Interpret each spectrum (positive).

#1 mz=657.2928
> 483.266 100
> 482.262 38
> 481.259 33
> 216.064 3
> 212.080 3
Composition C26H50NaO17+; not identified further. Another ion of the same compound would help confirm this. It comes off at 9.6 min.

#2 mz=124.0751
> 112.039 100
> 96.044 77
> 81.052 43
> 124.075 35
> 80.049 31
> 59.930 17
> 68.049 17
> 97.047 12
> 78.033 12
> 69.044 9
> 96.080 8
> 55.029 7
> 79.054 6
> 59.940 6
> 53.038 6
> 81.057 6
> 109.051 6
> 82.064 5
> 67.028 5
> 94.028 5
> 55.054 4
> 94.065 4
C7H10NO+; most likely C7H9NO as [M+H]+. No structure assigned. It comes off at 9.6 min.

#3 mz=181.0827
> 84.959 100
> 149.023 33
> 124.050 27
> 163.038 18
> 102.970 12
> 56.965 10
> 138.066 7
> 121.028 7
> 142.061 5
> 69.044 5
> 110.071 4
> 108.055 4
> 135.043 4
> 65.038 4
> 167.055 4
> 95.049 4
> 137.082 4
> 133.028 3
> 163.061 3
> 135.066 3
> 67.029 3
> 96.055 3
By mass alone: 138.066 C6H8N3O+, 124.050 C5H6N3O+. No formula scored well. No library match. It comes off at 9.8 min.

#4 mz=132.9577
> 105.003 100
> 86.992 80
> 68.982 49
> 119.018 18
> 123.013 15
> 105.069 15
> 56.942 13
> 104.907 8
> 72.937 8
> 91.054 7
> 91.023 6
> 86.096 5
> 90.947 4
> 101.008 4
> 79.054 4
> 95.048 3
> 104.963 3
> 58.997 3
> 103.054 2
No formula scored well. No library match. It comes off at 10.0 min.

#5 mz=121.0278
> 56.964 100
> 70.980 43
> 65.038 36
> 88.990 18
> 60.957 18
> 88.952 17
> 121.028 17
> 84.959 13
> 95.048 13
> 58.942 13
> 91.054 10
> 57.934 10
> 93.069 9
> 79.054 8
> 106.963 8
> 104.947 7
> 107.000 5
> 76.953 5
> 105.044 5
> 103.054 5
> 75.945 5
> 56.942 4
Probably not a sample metabolite as such: calcium adduct ion, CaCH9N2O2+. Confidence 0.55. It comes off at 10.0 min.

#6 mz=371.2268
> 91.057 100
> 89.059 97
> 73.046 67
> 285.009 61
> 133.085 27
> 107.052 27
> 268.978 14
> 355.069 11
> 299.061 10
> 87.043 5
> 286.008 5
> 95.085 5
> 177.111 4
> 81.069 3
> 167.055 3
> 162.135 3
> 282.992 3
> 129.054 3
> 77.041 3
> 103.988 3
Likely siloxane background ion. Confidence 0.95. It comes off at 9.8 min.

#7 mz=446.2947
> 103.038 100 C4H7O3+
> 89.059 78 C4H9O2+
> 133.085 44 C6H13O3+
> 87.043 29 C4H7O2+
> 131.069 12 C6H11O3+
> 177.111 11 C8H17O4+
> 147.064 9 C6H11O4+
> 91.057 9
> 73.046 8
> 360.028 7
> 175.096 6 C8H15O4+
> 59.049 5 C3H7O+
> 167.055 4
> 103.075 3
> 163.096 3
> 191.091 3
> 121.085 3
> 429.232 3
> 207.122 3
> 361.026 2
> 359.027 2
> 235.116 2
C19H44NO10+; most likely C19H40O10 as [M+NH4]+. No structure assigned. Class: Organooxygen compounds. Confidence 0.82. It comes off at 9.8 min.
Possible structures for C19H40O10 [M+NH4]+ (probability): nonaethylene glycol monomethyl ether, COCCOCCOCCOCCOCCOCCOCCOCCOCCO 46% | none of these 54%

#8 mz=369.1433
> 147.116 100 C11H15+
> 161.131 75 C12H17+
> 109.100 68 C8H13+
> 95.085 67 C7H11+
> 81.069 59 C6H9+
> 135.116 55 C10H15+
> 57.069 36 C4H9+
> 133.100 32 C10H13+
> 175.147 32
> 83.085 30 C6H11+
> 107.085 29 C8H11+
> 69.069 28 C5H9+
> 93.069 27 C7H9+
> 149.131 27
> 121.100 26 C9H13+
> 123.116 25 C9H15+
> 119.085 25 C9H11+
> 97.100 23 C7H13+
> 105.069 23 C8H9+
> 215.178 22
> 71.085 21 C5H11+
> 67.054 17 C5H7+
Best ion formula, uncertain: C20H21N2O5+. This spectrum alone may not be enough to confirm it. Confidence 0.54. It comes off at 10.1 min.

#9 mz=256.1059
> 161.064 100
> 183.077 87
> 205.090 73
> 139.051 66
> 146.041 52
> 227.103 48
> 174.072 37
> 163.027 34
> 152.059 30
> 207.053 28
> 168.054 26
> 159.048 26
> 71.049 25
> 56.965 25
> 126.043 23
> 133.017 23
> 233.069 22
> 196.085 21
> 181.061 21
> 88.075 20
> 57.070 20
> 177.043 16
Precursor loses C2H4O2 to 196.085. By mass alone: 88.075 C4H10NO+, 71.049 C4H7O+, 57.070 C4H9+. No formula scored well. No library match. It comes off at 10.3 min.

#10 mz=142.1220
> 114.091 100 C6H12NO+
> 55.054 76 C4H7+
> 84.080 75 C5H10N+
> 96.080 37 C6H10N+
> 70.065 27 C4H8N+
> 68.049 23 C4H6N+
> 83.085 22 C6H11+
> 142.122 19 precursor
> 56.049 19 C3H6N+
> 96.044 17
> 86.059 17 C4H8NO+
> 57.069 15 C4H9+
> 58.065 15 C3H8N+
> 115.053 15
> 69.069 12 C5H9+
> 112.075 11 C6H10NO+
> 82.064 11 C5H8N+
> 97.100 10 C7H13+
> 55.017 10 C3H3O+
> 72.044 9 C3H6NO+
> 124.075 8
> 69.033 8 C4H5O+
C8H16NO+; most likely C8H15NO as [M+H]+. No structure assigned. Confidence 0.73. It comes off at 10.1 min.
Possible structures for C8H17NO2 [M+H-H2O]+ (probability): Pregabalin, CC(C)CC(CN)CC(=O)O 11% | none of these 89%

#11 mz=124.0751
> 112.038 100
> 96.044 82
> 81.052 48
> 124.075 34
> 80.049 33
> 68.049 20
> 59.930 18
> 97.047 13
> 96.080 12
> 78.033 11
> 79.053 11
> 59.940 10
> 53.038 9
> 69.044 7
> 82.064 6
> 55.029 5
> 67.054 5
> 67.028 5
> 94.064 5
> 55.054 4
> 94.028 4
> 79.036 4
C7H10NO+; most likely C7H9NO as [M+H]+. No structure assigned. It comes off at 10.0 min.

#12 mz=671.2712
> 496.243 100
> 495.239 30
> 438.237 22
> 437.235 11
Composition C26H48NaO18+; not identified further. Another ion of the same compound would help confirm this. Much of the strong signal is not assigned to this ion. It comes off at 9.7 min.

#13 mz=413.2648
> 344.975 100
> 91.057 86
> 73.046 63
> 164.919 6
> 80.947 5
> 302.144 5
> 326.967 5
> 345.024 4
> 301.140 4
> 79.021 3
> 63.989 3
Composition C24H38NaO4+; not identified further. This scan alone may not settle the call. Much of the strong signal is not assigned to this ion. It comes off at 9.6 min.

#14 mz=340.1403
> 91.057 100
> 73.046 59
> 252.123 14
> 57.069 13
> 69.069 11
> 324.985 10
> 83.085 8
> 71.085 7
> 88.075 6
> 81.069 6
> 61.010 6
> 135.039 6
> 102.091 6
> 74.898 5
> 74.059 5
By mass alone: 102.091 C5H12NO+, 88.075 C4H10NO+, 83.085 C6H11+, 81.069 C6H9+, 71.085 C5H11+, 69.069 C5H9+, 57.069 C4H9+. No formula scored well. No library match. It comes off at 9.6 min.

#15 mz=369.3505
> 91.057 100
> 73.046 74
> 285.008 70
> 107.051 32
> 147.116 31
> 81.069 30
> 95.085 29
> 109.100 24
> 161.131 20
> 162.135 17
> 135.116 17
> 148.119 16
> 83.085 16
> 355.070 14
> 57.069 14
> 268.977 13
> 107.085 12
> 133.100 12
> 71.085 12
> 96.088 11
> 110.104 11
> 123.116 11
Composition C27H45+; not identified further. This scan alone may not settle the call. Much of the strong signal is not assigned to this ion. It comes off at 10.0 min.

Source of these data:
Source: Homo sapiens
Mass spectrometer: Orbitrap Fusion Lumos
Study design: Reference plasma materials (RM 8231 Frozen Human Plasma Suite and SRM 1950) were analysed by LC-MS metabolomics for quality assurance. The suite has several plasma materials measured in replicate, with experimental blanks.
Material: plasma (NIST RM 8231 suite)
Extract: cold ethanol protein precipitation
Method: C18 HSS T3, positive mode
Group: suite 2 material C
Project: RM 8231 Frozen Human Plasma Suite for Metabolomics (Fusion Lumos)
